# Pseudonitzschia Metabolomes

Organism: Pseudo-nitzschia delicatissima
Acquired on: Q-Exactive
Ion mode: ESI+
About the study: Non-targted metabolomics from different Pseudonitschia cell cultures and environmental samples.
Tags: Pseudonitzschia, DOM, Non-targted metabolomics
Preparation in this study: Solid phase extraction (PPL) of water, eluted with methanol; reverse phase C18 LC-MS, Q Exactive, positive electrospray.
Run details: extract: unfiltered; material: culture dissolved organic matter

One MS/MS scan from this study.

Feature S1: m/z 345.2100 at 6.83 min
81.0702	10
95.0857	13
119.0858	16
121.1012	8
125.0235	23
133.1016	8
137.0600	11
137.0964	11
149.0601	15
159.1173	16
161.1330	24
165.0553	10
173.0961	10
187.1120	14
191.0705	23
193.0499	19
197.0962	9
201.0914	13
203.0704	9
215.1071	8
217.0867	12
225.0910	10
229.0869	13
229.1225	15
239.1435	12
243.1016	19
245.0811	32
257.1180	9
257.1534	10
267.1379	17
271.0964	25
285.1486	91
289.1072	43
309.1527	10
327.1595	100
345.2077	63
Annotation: Probably not a sample metabolite as such: calcium adduct ion, CaC17H36NOCl+. Confidence 0.54.
